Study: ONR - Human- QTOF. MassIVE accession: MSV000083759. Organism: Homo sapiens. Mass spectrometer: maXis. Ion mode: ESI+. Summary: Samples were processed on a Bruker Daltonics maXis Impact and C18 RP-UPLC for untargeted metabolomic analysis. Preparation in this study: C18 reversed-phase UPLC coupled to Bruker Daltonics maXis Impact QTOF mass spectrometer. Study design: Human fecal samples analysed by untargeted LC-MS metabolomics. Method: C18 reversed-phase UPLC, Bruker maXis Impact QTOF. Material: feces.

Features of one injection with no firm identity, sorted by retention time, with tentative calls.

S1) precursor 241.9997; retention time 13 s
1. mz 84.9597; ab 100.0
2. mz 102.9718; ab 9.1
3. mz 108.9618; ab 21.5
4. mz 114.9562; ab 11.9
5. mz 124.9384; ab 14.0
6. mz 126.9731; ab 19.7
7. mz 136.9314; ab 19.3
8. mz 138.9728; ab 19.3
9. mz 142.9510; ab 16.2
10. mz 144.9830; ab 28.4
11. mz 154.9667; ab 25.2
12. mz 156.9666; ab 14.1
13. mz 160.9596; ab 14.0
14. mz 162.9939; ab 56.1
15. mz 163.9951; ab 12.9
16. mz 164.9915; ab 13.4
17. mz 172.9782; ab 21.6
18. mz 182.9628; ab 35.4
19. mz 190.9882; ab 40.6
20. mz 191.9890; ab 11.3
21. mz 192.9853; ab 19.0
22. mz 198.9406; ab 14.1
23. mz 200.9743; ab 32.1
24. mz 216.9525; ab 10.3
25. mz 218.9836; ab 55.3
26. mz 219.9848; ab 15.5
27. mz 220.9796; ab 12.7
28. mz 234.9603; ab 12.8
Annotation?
Likely inorganic or metal-containing ion. (p = 0.80)

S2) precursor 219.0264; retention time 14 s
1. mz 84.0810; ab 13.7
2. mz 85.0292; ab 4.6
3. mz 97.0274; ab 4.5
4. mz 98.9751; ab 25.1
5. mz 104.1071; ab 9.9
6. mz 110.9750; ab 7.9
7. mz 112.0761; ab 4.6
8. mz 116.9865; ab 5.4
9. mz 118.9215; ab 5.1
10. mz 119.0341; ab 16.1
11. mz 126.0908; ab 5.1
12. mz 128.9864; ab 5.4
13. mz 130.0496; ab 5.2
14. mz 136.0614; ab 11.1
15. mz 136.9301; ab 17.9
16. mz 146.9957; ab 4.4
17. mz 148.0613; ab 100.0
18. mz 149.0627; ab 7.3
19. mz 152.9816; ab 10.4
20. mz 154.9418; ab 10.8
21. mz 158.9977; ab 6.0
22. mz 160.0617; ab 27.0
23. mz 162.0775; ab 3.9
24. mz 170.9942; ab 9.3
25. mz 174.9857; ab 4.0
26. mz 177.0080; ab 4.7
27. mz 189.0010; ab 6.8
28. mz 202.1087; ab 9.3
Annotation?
Small ions: 130.0496 C5H8NO3+.

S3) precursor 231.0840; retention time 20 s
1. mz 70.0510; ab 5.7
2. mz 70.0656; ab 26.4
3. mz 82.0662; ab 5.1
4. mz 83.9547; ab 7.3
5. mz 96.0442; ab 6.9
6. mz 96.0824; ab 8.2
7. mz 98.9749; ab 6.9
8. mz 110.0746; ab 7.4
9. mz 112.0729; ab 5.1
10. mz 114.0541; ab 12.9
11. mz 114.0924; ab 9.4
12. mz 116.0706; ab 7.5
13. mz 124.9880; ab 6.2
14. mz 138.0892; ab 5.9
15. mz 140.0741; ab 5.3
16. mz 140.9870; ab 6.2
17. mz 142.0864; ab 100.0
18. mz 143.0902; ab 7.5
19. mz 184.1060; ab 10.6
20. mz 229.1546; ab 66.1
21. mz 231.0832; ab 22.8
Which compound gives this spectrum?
Small ions: 114.0541 C5H8NO2+, 96.0442 C5H6NO+, 70.0656 C4H8N+.

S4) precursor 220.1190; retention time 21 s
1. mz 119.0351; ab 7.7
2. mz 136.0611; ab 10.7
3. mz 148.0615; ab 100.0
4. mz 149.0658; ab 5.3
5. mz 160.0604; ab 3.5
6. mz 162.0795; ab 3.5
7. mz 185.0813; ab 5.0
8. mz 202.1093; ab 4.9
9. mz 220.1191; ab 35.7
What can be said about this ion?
[M+H]+ of C10H13N5O; best candidate, uncertain: Zeatin, CC(=CCNc1nc[nH]c2ncnc1-2)CO. Class: Imidazopyrimidines. (p = 0.58).
Possible structures for C10H13N5O [M+H]+ (probability): Zeatin, CC(=CCNc1nc[nH]c2ncnc1-2)CO 0.58; 3-ethyl-1-(7H-purin-6-yl)azetidin-3-ol, CCC1(O)CN(c2ncnc3nc[nH]c23)C1 0.09; other 0.33
Fragment ions: 119.0351 = C5H3N4+ loss of C5H11NO; 136.0611 = C5H6N5+ loss of C5H8O; 148.0615 = C6H6N5+ loss of C4H8O; 185.0813 = C10H9N4+ loss of H2O + NH3; 202.1093 = C10H12N5+ loss of H2O; 220.1191 = C10H14N5O+ precursor

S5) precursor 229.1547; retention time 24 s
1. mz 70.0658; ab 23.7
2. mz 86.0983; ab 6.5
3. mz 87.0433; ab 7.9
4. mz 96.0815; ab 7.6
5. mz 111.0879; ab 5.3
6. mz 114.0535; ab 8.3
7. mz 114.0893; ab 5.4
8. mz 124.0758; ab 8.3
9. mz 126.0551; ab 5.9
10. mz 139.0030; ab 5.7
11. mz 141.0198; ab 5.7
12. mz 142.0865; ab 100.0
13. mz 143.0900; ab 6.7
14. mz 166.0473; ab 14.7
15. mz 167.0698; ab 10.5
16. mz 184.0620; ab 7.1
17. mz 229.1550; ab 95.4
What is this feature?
Composition C11H21N2O3+; not identified further. This scan alone may not settle the call. (p = 0.97).
Possible structures (probability): Tmap, CC(C(=O)N1CCCC1C(=O)[O-])[N+](C)(C)C as [M]+ 0.30; C[N+](C)(C)CCC(=O)N1CCCC1C(=O)O as [M]+ (in silico) 0.03; other 0.67
Fragment ions: 70.0658 = C4H8N+ loss of C7H13NO3; 87.0433 = C4H7O2+ loss of C7H14N2O; 96.0815 = C6H10N+ loss of C5H11NO3; 124.0758 = C7H10NO+ loss of C4H11NO2; 126.0551 = C6H8NO2+ loss of C5H13NO; 142.0865 = C7H12NO2+ loss of C4H9NO; 229.1550 = C11H21N2O3+ precursor

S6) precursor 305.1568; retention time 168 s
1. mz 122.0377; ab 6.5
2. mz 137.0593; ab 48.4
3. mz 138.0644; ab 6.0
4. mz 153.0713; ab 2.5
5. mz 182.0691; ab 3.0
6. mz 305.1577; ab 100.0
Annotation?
[M+Na]+ of C12H26O7, probably Hexaethylene glycol, OCCOCCOCCOCCOCCOCCO. Class: Organooxygen compounds. Another ion of the same compound would help confirm this. (p = 0.78).
Fragment ions: 137.0593 = C8H9O2+ loss of C4H17NaO5; 305.1577 = C12H26NaO7+ precursor

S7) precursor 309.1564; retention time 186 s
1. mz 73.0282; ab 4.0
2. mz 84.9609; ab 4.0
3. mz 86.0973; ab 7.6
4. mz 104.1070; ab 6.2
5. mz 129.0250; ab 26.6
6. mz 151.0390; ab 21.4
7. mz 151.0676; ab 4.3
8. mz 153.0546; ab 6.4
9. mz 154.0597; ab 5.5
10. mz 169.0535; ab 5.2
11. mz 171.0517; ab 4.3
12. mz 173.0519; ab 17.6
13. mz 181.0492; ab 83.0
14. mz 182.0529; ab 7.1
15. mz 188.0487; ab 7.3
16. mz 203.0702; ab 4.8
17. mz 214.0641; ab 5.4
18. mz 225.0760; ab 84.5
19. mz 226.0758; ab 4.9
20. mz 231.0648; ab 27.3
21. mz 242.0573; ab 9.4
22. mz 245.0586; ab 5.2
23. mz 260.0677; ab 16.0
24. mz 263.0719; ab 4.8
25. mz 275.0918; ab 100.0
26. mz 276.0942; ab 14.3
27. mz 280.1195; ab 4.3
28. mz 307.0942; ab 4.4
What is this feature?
Small ions: 104.1070 C5H14NO+.

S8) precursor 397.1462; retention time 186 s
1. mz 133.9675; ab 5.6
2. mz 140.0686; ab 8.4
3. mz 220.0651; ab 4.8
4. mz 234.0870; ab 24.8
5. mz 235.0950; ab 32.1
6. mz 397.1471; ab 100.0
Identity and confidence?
Ion formula probably C17H26NaO9+. This scan alone may not settle the call.
